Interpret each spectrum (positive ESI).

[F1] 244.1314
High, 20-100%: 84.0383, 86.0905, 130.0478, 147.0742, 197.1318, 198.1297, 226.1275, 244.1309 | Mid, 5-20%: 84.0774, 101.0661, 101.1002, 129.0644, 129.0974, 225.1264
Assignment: Tentative composition C15H18NO2+. May be an in-source fragment. Much of the strong signal is not assigned to this ion. RT 1.0 min.

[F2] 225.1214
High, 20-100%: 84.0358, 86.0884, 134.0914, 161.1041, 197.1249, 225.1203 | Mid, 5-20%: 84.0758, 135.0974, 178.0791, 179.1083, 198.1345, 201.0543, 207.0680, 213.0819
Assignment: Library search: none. No confident formula. Mass differences fit CO to 197.1249, CH2O2 + H2O to 161.1041. RT 1.1 min.

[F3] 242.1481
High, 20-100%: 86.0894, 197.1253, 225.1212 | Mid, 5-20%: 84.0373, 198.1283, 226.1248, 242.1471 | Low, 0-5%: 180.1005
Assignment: Likely formula C11H19N3O3 ([M+H]+, ion C11H20N3O3+). Much of the strong signal is not assigned to this ion. RT 1.1 min.

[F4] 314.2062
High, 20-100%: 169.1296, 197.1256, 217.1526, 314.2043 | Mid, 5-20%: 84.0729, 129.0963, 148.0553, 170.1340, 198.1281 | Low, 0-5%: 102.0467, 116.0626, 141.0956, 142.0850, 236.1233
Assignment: The ion is C15H28N3O4+. This scan alone may not settle the call. Much of the strong signal is not assigned to this ion. RT 1.1 min.

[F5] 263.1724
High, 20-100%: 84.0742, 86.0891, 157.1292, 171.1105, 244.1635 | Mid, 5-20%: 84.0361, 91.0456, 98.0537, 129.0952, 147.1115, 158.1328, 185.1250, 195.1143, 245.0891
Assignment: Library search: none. No confident formula. Mass differences fit C6H6 to 185.1250. By mass alone: 147.1115 C6H15N2O2+. RT 1.1 min.

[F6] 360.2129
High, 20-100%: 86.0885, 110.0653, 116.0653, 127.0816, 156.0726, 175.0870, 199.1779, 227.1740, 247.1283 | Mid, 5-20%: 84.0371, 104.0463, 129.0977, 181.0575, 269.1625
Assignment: Likely formula C16H29N3O6 ([M+H]+, ion C16H30N3O6+). RT 1.1 min.

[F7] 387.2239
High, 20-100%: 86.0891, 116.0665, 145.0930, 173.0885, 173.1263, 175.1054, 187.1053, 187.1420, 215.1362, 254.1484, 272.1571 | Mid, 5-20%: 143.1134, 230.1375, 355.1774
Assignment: Tentative composition C17H31N4O6+. Another ion of the same compound would help confirm this. RT 1.2 min.

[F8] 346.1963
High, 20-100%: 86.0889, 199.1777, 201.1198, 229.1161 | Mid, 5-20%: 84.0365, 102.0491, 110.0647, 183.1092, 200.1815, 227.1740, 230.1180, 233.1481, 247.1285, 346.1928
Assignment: Likely formula C15H27N3O6 ([M+H]+, ion C15H28N3O6+). RT 1.2 min.

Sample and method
Species named by the depositors: Homo sapiens
Mass spectrometer: maXis
Study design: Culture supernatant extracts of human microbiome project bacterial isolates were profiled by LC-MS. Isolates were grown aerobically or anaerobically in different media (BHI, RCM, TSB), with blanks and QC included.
Sample metadata: method: C18 reverse phase, positive ESI, maXis Impact HD; strain: Staphylococcus epidermidis E13A; material: culture supernatant; setting: aerobic; extract: SPE, 100% methanol elution; medium: tryptic soy broth
Title: HMP cultures full set
